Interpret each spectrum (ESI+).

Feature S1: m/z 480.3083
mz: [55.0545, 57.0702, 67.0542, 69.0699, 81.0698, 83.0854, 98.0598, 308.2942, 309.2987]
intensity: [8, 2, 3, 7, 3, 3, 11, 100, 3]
label: ["C4H7+", null, null, "C5H9+", null, null, "C5H8NO+", "C20H38NO+", null]
Which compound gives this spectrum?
Tentatively GP-NAE 18:1, CCCCCCCCC=CCCCCCCCC(=O)NCCOP(=O)(O)OCC(O)CO or a related isomer (C23H46NO7P, [M+H]+). Likely class: Glycerophospholipids. CE 27.5.
Ranked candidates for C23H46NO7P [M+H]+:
- GP-NAE 18:1, CCCCCCCCC=CCCCCCCCC(=O)NCCOP(=O)(O)OCC(O)CO, p=0.60
- CCCCCCCCC=CCCCCCCCC(=O)C(CN)OP(=O)(O)OCC(O)CO, p=0.04
- something else, p=0.36

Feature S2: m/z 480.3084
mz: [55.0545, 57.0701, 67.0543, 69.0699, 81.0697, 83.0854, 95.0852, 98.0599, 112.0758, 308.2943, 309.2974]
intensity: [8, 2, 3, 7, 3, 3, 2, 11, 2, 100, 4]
label: ["C4H7+", null, null, "C5H9+", null, null, null, "C5H8NO+", null, "C20H38NO+", null]
Best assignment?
Tentatively GP-NAE 18:1, CCCCCCCCC=CCCCCCCCC(=O)NCCOP(=O)(O)OCC(O)CO or a related isomer (C23H46NO7P, [M+H]+). Likely class: Glycerophospholipids. CE 27.5.
Ranked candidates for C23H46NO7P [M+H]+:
- GP-NAE 18:1, CCCCCCCCC=CCCCCCCCC(=O)NCCOP(=O)(O)OCC(O)CO, p=0.60
- CCCCCCCCC=CCCCCCCCC(=O)C(CN)OP(=O)(O)OCC(O)CO, p=0.04
- something else, p=0.36

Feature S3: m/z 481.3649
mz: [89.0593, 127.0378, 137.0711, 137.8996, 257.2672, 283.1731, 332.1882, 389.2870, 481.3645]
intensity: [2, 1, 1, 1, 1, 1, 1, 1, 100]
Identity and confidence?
Small ions: 137.0711 C7H9N2O+, 89.0593 C4H9O2+. Possible markers: 89.0593 (polyethylene glycol unit). No formula scored well. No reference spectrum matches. CE 27.5.

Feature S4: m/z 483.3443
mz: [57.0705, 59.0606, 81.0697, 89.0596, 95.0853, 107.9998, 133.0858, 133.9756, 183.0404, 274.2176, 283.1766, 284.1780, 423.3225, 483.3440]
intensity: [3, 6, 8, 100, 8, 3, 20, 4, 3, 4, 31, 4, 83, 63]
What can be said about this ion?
Losses from the precursor: C2H4O2 to 423.3225. Small ions: 133.0858 C6H13O3+, 95.0853 C7H11+, 89.0596 C4H9O2+, 81.0697 C6H9+, 59.0606 C2H7N2+. Possible markers: 133.0858 (polyethylene glycol unit), 89.0596 (polyethylene glycol unit). Candidate ion formulas, none certain: C26H47N2O6+ (score 0.12, explains 81%). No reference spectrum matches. CE 27.5.

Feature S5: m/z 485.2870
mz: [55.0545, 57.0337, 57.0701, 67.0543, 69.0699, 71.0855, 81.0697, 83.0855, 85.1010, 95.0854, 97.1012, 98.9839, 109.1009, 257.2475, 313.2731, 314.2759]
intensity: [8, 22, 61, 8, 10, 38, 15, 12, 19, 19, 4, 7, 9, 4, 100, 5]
label: ["C4H7+", "C3H5O+", "C4H9+", "C5H7+", "C5H9+", "C5H11+", "C6H9+", "C6H11+", "C6H13+", "C7H11+", "C7H13+", "H4O4P+", "C8H13+", "C16H33O2+", "C19H37O3+", null]
Which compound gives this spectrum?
Tentatively the lipid LPG 16:0 (C22H45O9P, [M+H]+). CE 27.5.

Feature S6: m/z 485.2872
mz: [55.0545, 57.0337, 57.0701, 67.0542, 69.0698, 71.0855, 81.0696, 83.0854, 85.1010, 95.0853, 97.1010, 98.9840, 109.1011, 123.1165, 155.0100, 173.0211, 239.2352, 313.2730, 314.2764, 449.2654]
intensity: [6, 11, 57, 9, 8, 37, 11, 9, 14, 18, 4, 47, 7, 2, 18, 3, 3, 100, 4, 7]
label: ["C4H7+", "C3H5O+", "C4H9+", "C5H7+", "C5H9+", "C5H11+", "C6H9+", "C6H11+", "C6H13+", "C7H11+", null, "H4O4P+", "C8H13+", null, "C3H8O5P+", null, null, "C19H37O3+", null, "C22H42O7P+"]
Annotation?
Tentatively the lipid LPG 16:0 (C22H45O9P, [M+H]+). CE 27.5.

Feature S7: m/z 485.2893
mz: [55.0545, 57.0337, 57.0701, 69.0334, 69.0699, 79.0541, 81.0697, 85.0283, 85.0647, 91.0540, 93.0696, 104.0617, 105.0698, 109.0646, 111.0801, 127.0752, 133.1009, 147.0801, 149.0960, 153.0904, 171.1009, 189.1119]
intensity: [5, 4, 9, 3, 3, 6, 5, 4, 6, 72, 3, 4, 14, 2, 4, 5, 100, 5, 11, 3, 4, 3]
label: ["C4H7+", "C3H5O+", "C4H9+", null, null, "C6H7+", "C6H9+", null, "C5H9O+", "C7H7+ benzyl/tropylium", null, null, "C8H9+", null, "C7H11O+", "C7H11O2+", "C10H13+", "C10H11O+", "C10H13O+", null, null, null]
Identity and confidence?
Likely CCCc1ccc(C2OC(C(O)CO)C3OC(c4ccc(CCC)cc4)OC(CCC)C3O2)cc1 (C29H40O6, [M+H]+). Likely class: Benzene and substituted derivatives. CE 27.5.
Ranked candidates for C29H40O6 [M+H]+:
- CCCc1ccc(C2OC(C(O)CO)C3OC(c4ccc(CCC)cc4)OC(CCC)C3O2)cc1, p=0.73
- something else, p=0.27

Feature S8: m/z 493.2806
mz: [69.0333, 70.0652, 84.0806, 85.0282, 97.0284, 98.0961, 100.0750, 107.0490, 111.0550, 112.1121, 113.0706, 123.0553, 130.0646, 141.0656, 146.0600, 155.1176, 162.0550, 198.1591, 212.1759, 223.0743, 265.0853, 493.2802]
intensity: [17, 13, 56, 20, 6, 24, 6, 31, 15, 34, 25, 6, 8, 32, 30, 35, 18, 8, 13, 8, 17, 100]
label: ["C4H5O+", "C4H8N+", "C5H10N+", "C4H5O2+", "C5H5O2+", "C6H12N+", "C5H10NO+", "C7H7O+", "C5H7N2O+", "C7H14N+", "C5H9N2O+", "C6H7N2O+", "C9H8N+", "C6H9N2O2+", "C9H8NO+", "C8H15N2O+", "C9H8NO2+", "C10H20N3O+", "C11H22N3O+", "C15H11O2+", "C17H13O3+", "C28H37N4O4+ precursor"]
What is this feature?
[M+H]+ of C28H36N4O4; best candidate, uncertain: O=C1C2c3cc(ccc3OC2c2ccc(O)cc2)C2CC(O)=NCCCN1CCCCNCCCN2. Likely class: 2-arylbenzofuran flavonoids. CE 27.5.
Ranked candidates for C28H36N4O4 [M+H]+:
- O=C1C2c3cc(ccc3OC2c2ccc(O)cc2)C2CC(O)=NCCCN1CCCCNCCCN2, p=0.68
- something else, p=0.32

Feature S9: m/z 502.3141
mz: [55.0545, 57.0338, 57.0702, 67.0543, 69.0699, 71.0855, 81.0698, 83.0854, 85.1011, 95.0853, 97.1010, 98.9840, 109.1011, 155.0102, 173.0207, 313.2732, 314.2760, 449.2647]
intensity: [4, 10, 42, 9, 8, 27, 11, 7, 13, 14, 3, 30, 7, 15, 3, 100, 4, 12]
label: ["C4H7+", "C3H5O+", "C4H9+", "C5H7+", "C5H9+", "C5H11+", "C6H9+", "C6H11+", "C6H13+", "C7H11+", null, "H4O4P+", "C8H13+", "C3H8O5P+", null, "C19H37O3+", null, "C22H42O7P+"]
Annotation?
Likely the lipid LPG 16:0 (C22H45O9P, [M+NH4]+). CE 27.5.

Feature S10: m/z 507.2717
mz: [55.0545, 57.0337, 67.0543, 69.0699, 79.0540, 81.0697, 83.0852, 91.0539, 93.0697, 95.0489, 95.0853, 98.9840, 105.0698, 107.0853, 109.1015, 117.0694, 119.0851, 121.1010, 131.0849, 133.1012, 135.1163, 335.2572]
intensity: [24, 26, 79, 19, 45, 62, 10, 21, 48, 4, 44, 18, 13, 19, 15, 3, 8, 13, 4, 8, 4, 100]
label: ["C4H7+", "C3H5O+", "C5H7+", "C5H9+", "C6H7+", "C6H9+", "C6H11+", "C7H7+", "C7H9+", null, "C7H11+", "H4O4P+", "C8H9+", "C8H11+", "C8H13+", null, "C9H11+", "C9H13+", "C10H11+", "C10H13+", "C10H15+", "C21H35O3+"]
Identity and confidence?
Likely the lipid LPG 18:3 (C24H43O9P, [M+H]+). CE 27.5.

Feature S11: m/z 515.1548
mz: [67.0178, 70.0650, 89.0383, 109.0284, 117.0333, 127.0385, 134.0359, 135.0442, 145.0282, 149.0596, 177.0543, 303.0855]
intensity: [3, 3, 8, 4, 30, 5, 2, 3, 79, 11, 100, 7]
label: [null, null, "C7H5+", "C6H5O2+", "C8H5O+", "C6H7O3+", null, null, "C9H5O2+", "C9H9O2+", "C10H9O3+", "C16H15O6+"]
What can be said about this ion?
Ion formula probably C26H27O11+. CE 27.5.
Ranked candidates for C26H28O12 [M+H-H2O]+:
- COc1cc(C=CC(=O)OC2C(O)C(O)C(O)C(OC(=O)C=Cc3ccc(O)c(OC)c3)C2O)ccc1O, p=0.09
- COc1cc(C=CC(=O)OC2C(O)C(O)C(OC(=O)C=Cc3ccc(O)c(OC)c3)C(O)C2O)ccc1O, p=0.06
- something else, p=0.85

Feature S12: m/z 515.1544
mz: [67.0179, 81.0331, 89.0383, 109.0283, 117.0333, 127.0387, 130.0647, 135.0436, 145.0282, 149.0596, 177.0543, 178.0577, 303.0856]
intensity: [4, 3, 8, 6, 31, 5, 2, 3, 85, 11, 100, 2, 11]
label: [null, null, "C7H5+", "C6H5O2+", "C8H5O+", "C6H7O3+", null, null, "C9H5O2+", "C9H9O2+", "C10H9O3+", null, "C16H15O6+"]
What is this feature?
Ion formula probably C26H27O11+. CE 27.5.
Ranked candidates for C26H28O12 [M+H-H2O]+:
- COc1cc(C=CC(=O)OC2C(O)C(O)C(O)C(OC(=O)C=Cc3ccc(O)c(OC)c3)C2O)ccc1O, p=0.09
- COc1cc(C=CC(=O)OC2C(O)C(O)C(OC(=O)C=Cc3ccc(O)c(OC)c3)C(O)C2O)ccc1O, p=0.06
- something else, p=0.85

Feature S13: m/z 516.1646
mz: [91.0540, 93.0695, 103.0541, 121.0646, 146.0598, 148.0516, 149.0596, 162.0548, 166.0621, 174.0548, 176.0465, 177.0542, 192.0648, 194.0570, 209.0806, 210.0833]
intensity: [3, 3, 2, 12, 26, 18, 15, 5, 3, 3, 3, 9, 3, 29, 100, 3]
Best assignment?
Candidate ion formulas, none certain: C29H26NO8+ (score 0.76, explains 97%); C21H30N3O10S+ (score 0.10, explains 97%). If C29H26NO8+: assigned ions: 209.0806 C11H13O4+, 177.0542 C10H9O3+, 162.0548 C9H8NO2+, 149.0596 C9H9O2+, 146.0598 C9H8NO+, 121.0646 C8H9O+. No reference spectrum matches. CE 27.5.

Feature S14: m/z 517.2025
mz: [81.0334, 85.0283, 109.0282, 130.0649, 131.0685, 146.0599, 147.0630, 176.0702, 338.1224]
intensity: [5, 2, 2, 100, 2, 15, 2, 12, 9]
label: ["C5H5O+", null, null, "C9H8N+", null, "C9H8NO+", null, "C10H10NO2+", "C16H20NO7+"]
Which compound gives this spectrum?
Tentatively O=C(Cc1c[nH]c2ccccc12)OC1C(O)C(O)C(O)C(OC2OC(CO)C(O)C(O)C2O)C1O or a related isomer (C22H29NO12, [M+NH4]+). Likely class: Indoles and derivatives. CE 27.5.
Ranked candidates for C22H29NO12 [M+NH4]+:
- O=C(Cc1c[nH]c2ccccc12)OC1C(O)C(O)C(O)C(OC2OC(CO)C(O)C(O)C2O)C1O, p=0.26
- O=C(Cc1c[nH]c2ccccc12)OC1C(O)C(O)C(OC2OC(CO)C(O)C(O)C2O)C(O)C1O, p=0.09
- O=C(Cc1c[nH]c2ccccc12)OC1C(O)C(O)C(O)C(O)C1OC1OC(CO)C(O)C(O)C1O, p=0.03
- something else, p=0.62

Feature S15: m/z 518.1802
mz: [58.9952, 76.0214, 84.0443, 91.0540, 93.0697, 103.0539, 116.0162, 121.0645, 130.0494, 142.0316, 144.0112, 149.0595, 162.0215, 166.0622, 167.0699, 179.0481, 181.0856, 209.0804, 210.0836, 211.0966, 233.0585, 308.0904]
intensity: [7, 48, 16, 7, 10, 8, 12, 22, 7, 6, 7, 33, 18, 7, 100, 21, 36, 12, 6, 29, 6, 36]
label: ["C2H3S+", "C2H6NS+", "C4H6NO+", "C7H7+", "C7H9+", "C8H7+", "C4H6NOS+", "C8H9O+", "C5H8NO3+", "C6H8NOS+", "C5H6NO2S+", "C9H9O2+", "C5H8NO3S+", null, "C9H11O3+", null, "C10H13O3+", "C11H13O4+", null, "C11H15O4+", null, null]
Annotation?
Likely formula C21H31N3O10S ([M+H]+, ion C21H32N3O10S+). CE 27.5.
Ranked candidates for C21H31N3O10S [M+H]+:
- COc1cc(C(CCO)SCC(NC(=O)CCC(N)C(=O)O)C(=O)NCC(=O)O)cc(OC)c1O (in silico), p=0.22
- something else, p=0.78

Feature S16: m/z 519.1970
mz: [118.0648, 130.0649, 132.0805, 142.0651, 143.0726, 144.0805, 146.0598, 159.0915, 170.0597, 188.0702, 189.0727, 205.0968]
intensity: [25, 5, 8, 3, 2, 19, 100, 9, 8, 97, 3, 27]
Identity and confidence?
Candidate ion formulas, none certain: C25H31N2O10+ (score 0.74, explains 95%). If C25H31N2O10+: fragment formulas: 205.0968 C11H13N2O2+, 188.0702 C11H10NO2+, 170.0597 C11H8NO+, 159.0915 C10H11N2+, 146.0598 C9H8NO+, 144.0805 C10H10N+, 132.0805 C9H10N+, 130.0649 C9H8N+, 118.0648 C8H8N+. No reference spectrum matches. CE 27.5.

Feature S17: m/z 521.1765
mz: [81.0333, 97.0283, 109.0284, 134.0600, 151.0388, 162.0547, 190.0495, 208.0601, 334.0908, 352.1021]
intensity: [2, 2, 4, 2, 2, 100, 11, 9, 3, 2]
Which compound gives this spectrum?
Candidate ion formulas, none certain: C24H29N2O11+ (score 0.61, explains 93%). If C24H29N2O11+: peaks explained: 208.0601 C10H10NO4+, 190.0495 C10H8NO3+, 162.0547 C9H8NO2+. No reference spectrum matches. CE 27.5.

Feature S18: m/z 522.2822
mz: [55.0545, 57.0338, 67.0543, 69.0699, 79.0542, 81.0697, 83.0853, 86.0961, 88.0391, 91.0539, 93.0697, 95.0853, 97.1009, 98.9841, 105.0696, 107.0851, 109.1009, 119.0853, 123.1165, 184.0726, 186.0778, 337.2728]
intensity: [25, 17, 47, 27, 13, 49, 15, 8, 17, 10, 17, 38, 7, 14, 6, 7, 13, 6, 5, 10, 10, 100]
label: ["C4H7+", "C3H5O+", "C5H7+", "C5H9+", "C6H7+", "C6H9+", "C6H11+", "C5H12N+", "C3H6NO2+", "C7H7+", "C7H9+", "C7H11+", "C7H13+", "H4O4P+", "C8H9+", "C8H11+", "C8H13+", "C9H11+", "C9H15+", "C5H15NO4P+", null, "C21H37O3+"]
Identity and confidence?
Likely the lipid LPS 18:2 (C24H44NO9P, [M+H]+). CE 27.5.

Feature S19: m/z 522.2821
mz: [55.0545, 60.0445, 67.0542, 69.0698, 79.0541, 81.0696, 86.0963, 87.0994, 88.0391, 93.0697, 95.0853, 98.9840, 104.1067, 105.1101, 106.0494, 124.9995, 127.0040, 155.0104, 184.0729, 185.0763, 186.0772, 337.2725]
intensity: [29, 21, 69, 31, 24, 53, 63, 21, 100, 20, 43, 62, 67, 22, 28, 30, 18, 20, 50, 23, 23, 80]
label: ["C4H7+", "C2H6NO+", "C5H7+", "C5H9+", "C6H7+", "C6H9+", "C5H12N+", null, "C3H6NO2+", "C7H9+", "C7H11+", "H4O4P+", "C5H14NO+", null, "C3H8NO3+", "C2H6O4P+", null, "C3H8O5P+", "C5H15NO4P+", null, null, "C21H37O3+"]
Which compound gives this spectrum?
Tentatively the lipid LPS 18:2 (C24H44NO9P, [M+H]+). CE 27.5.

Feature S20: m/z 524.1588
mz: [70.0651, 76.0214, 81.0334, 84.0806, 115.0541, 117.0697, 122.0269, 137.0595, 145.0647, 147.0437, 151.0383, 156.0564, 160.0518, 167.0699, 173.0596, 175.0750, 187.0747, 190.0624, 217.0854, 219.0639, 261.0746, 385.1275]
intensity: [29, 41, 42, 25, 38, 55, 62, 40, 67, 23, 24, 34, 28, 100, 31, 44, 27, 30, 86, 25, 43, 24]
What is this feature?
Small ions: 151.0383 C8H7O3+, 137.0595 C8H9O2+, 117.0697 C9H9+, 115.0541 C9H7+, 84.0806 C5H10N+, 81.0334 C5H5O+, 70.0651 C4H8N+. Possible markers: 84.0806 (lysine or pipecolate immonium), 70.0651 (proline immonium). Candidate ion formulas, none certain: C24H30NO10S+ (score 0.26, explains 96%). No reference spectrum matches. CE 27.5.

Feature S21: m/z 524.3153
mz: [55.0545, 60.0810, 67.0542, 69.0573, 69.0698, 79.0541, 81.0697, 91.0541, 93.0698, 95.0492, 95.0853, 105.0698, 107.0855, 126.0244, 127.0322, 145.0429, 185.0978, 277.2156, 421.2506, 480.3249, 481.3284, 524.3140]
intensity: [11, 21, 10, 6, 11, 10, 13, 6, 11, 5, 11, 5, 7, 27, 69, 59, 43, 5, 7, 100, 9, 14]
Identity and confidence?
Losses from the precursor: CO2 to 480.3249. Small ions: 107.0855 C8H11+, 105.0698 C8H9+, 95.0853 C7H11+, 93.0698 C7H9+, 91.0541 C7H7+, 81.0697 C6H9+, 79.0541 C6H7+, 69.0698 C5H9+, 67.0542 C5H7+, 60.0810 C3H10N+, 55.0545 C4H7+. Candidate ion formulas, none certain: C27H46N3O5S+ (score 0.37, explains 96%). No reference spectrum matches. CE 27.5.

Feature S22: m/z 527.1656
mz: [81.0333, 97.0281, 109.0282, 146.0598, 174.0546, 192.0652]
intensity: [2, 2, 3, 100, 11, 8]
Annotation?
Candidate ion formulas, none certain: C26H27N2O10+ (score 0.65, explains 96%). If C26H27N2O10+: peaks explained: 192.0652 C10H10NO3+, 174.0546 C10H8NO2+, 146.0598 C9H8NO+. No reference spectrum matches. CE 27.5.

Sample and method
Species named by the depositors: Zea mays
Acquired on: Q Exactive
Title: Reference metabolome of Zea mays, several tissues, redundant spectra removed
